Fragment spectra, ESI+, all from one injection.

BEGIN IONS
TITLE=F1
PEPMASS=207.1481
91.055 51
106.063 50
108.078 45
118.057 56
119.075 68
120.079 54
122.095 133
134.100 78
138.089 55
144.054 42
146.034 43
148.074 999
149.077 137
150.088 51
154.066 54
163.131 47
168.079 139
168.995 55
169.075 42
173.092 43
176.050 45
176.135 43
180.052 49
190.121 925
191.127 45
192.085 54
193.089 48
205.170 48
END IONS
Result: Tentative composition C12H19N2O+. This spectrum alone may not be enough to confirm it. Eluted at 3.1 min.

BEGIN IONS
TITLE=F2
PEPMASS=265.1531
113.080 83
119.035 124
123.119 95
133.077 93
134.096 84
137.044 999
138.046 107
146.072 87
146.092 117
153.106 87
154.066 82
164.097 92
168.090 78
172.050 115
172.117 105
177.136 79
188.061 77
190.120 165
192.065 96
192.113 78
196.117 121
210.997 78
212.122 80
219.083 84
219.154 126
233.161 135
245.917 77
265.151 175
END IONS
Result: Tentative composition C14H21N2O3+. A better scan would help confirm this. Some main peaks are unassigned, so the spectrum may be mixed. Eluted at 3.1 min.

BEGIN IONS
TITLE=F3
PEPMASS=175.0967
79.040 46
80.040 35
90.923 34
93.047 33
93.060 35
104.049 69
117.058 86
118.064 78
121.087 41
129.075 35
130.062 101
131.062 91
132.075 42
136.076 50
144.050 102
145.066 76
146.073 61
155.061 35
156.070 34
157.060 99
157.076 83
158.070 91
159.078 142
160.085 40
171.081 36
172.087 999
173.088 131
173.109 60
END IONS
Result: Fragments with one fitting formula: 104.049 C7H6N+. Eluted at 3.1 min.

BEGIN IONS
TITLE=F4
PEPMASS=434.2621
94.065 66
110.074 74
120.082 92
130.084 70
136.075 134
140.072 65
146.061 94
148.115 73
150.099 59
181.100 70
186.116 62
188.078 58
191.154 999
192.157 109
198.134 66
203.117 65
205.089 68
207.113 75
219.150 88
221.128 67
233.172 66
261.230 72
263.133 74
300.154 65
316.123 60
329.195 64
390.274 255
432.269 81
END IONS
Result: Fragments with one fitting formula: 136.075 C8H10NO+, 94.065 C6H8N+. Eluted at 3.2 min.

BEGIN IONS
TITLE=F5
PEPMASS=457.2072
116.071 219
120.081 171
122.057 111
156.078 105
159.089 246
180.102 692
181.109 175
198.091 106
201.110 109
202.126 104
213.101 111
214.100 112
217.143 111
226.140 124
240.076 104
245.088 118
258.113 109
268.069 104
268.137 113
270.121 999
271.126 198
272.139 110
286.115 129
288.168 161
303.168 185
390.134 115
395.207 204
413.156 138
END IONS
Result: Tentative composition C23H29N4O6+. Eluted at 3.2 min.
Peak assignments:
  m/z 116.071 C5H10NO2+
  m/z 120.081 C8H10N+
  m/z 180.102 C10H14NO2+
  m/z 181.109 C10H15NO2+•
  m/z 198.091 C13H12NO+
  m/z 213.101 C13H13N2O+
  m/z 217.143 C11H21O4+
  m/z 226.140 C7H20N3O5+
  m/z 240.076 C13H10N3O2+
  m/z 245.088 C8H13N4O5+
  m/z 258.113 C15H16NO3+
  m/z 268.069 C11H12N2O6+•
  m/z 270.121 C12H18N2O5+•
  m/z 272.139 C15H18N3O2+
  m/z 395.207 C22H27N4O3+

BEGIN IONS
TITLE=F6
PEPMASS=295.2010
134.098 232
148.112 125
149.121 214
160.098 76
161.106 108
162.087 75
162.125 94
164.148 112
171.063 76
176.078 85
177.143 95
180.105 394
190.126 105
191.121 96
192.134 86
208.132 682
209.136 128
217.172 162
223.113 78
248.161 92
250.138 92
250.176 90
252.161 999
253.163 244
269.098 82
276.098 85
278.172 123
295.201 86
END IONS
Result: Likely formula C16H26N2O3 ([M+H]+, ion C16H27N2O3+). Eluted at 3.3 min.

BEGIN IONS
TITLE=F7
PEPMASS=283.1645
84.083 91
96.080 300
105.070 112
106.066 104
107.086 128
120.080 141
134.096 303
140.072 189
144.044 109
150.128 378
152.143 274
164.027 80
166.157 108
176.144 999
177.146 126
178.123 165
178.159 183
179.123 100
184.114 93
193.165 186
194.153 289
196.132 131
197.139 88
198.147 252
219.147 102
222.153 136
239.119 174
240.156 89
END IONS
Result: Fragments with one fitting formula: 152.143 C10H18N+, 106.066 C7H8N+, 105.070 C8H9+, 96.080 C6H10N+. Eluted at 3.3 min.

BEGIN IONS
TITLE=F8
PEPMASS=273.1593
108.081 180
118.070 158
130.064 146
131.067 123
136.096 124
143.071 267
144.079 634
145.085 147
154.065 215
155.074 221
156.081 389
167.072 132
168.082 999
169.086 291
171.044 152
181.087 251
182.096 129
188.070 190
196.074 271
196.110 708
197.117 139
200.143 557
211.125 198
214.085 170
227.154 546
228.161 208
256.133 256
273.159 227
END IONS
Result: Tentative composition C16H21N2O2+. This spectrum alone may not be enough to confirm it. Eluted at 3.3 min.
Peak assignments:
  m/z 108.081 C7H10N+
  m/z 130.064 C9H8N+
  m/z 154.065 C11H8N+
  m/z 156.081 C11H10N+
  m/z 168.082 C12H10N+
  m/z 171.044 C11H7O2+
  m/z 182.096 C13H12N+
  m/z 188.070 C11H10NO2+
  m/z 200.143 C14H18N+
  m/z 214.085 C13H12NO2+
  m/z 227.154 C15H19N2+
  m/z 228.161 C15H20N2+•
  m/z 256.133 C16H18NO2+
  m/z 273.159 precursor

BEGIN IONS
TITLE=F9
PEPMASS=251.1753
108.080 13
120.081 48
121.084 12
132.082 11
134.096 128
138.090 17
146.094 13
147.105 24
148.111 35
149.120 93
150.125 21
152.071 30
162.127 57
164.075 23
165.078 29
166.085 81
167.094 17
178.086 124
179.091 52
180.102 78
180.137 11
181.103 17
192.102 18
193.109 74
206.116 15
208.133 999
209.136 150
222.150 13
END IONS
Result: Formula candidates: C14H23N2O2+ (score 0.37, explains 63%). Fragments with one fitting formula: 162.127 C11H16N+, 134.096 C9H12N+. Eluted at 3.4 min.

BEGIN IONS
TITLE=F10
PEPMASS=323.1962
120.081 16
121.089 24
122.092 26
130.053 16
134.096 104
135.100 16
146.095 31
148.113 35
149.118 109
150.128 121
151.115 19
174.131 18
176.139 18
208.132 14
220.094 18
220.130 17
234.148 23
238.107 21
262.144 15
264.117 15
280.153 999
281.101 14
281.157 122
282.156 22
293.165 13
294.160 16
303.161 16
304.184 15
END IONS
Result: Likely formula C17H26N2O4 ([M+H]+, ion C17H27N2O4+). A better scan would help confirm this. Eluted at 3.5 min.
Peak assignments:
  m/z 134.096 C9H12N+
  m/z 150.128 C10H16N+
  m/z 280.153 C15H22NO4+

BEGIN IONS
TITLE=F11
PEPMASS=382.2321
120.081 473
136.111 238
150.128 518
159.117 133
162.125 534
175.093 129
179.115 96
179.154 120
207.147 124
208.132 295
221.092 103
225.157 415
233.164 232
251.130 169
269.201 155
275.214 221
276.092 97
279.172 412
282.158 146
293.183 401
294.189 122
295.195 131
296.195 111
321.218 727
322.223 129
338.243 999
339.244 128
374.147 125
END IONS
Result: Mass differences fit CO2 to 338.243, C8H13NO5 to 179.154. Fragments with one fitting formula: 159.117 C12H15+, 150.128 C10H16N+. Eluted at 3.8 min.

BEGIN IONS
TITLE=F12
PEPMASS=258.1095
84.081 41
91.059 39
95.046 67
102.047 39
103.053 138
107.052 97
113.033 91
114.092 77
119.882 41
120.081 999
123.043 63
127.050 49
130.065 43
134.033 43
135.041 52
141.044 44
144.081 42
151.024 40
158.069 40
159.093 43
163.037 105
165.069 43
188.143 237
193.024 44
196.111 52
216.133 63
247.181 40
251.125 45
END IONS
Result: Tentative composition C13H17NNaO3+. Eluted at 3.9 min.
Ranked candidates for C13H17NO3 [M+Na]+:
  0.22 Phe-C4:0, CCCC(=O)NC(Cc1ccccc1)C(=O)O
  0.78 none of these
Peak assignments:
  m/z 84.081 C5H10N+
  m/z 103.053 C8H7+
  m/z 114.092 C6H12NO+
  m/z 120.081 C8H10N+
  m/z 123.043 C7H7O2+
  m/z 130.065 C9H8N+
  m/z 135.041 C6H8NaO2+
  m/z 144.081 C10H10N+
  m/z 163.037 C7H8NaO3+

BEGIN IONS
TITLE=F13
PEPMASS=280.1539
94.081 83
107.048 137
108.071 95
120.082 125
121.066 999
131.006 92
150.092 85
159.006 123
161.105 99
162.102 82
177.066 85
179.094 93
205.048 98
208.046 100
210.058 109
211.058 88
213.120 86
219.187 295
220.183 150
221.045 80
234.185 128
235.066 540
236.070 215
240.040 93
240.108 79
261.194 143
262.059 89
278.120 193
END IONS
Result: Tentative composition C15H22NO4+. Some main peaks are unassigned, so the spectrum may be mixed. Eluted at 3.9 min.

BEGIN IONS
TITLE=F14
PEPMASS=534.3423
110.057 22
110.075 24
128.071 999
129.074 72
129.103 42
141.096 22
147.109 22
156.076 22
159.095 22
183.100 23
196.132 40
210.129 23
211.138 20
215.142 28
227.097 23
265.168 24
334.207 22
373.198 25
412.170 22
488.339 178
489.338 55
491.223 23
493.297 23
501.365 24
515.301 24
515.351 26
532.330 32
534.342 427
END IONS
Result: Mass differences fit CH2O2 to 488.339. Fragments with one fitting formula: 128.071 C6H10NO2+. Eluted at 3.9 min.

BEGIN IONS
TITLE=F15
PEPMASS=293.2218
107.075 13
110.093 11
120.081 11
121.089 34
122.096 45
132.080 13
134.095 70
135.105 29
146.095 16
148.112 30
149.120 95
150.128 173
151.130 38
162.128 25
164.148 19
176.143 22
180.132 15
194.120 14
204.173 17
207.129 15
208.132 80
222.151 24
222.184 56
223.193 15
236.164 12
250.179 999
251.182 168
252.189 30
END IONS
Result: Likely formula C17H28N2O2 ([M+H]+, ion C17H29N2O2+). Eluted at 4.0 min.

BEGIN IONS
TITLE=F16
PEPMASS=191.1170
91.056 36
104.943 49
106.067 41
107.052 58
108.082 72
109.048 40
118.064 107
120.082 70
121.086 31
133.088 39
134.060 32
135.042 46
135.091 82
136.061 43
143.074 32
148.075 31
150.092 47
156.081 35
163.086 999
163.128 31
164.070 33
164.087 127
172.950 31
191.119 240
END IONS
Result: Tentative composition C11H15N2O+. This spectrum alone may not be enough to confirm it. Eluted at 4.0 min.
Peak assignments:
  m/z 135.091 C8H11N2+
  m/z 150.092 C9H12NO+
  m/z 163.086 C9H11N2O+
  m/z 191.119 precursor

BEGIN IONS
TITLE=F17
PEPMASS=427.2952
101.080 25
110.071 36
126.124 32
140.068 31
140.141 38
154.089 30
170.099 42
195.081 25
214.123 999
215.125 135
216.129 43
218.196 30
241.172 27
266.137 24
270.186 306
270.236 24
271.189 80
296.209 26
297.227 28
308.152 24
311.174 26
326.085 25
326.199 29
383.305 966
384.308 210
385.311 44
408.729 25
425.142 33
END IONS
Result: Tentative composition C26H39N2O3+. Eluted at 4.1 min.
Peak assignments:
  m/z 214.123 C14H16NO+
  m/z 383.305 C25H39N2O+

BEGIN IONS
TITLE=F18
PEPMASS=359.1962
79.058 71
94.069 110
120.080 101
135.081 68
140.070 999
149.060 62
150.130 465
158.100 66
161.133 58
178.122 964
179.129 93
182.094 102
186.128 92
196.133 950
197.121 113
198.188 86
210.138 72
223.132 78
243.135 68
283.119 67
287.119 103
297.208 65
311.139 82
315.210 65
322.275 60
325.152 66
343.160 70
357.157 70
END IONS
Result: Likely formula C20H26N2O4 ([M+H]+, ion C20H27N2O4+). Eluted at 4.1 min.
Peak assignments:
  m/z 120.080 C8H10N+
  m/z 135.081 C9H11O+
  m/z 140.070 C7H10NO2+
  m/z 149.060 C9H9O2+
  m/z 161.133 C12H17+
  m/z 178.122 C11H16NO+
  m/z 182.094 C10H14O3+•
  m/z 186.128 C13H16N+
  m/z 196.133 C11H18NO2+
  m/z 223.132 C13H19O3+
  m/z 311.139 C18H19N2O3+

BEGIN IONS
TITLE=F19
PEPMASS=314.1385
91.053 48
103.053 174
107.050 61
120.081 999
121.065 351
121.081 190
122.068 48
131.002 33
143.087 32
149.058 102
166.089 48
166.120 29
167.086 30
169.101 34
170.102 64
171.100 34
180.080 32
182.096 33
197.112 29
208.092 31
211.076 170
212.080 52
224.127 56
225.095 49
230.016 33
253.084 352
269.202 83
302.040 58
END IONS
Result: Likely formula C18H19NO4 ([M+H]+, ion C18H20NO4+). Eluted at 4.1 min.
Peak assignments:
  m/z 103.053 C8H7+
  m/z 120.081 C8H10N+
  m/z 121.065 C8H9O+
  m/z 211.076 C14H11O2+

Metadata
Organism: Mus musculus
Acquired on: impact
Study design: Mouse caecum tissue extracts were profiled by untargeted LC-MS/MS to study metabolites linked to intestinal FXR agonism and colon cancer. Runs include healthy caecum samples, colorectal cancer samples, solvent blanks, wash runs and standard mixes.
Extract: methanol-water (1:1)
Health: healthy
Material: caecum tissue
Method: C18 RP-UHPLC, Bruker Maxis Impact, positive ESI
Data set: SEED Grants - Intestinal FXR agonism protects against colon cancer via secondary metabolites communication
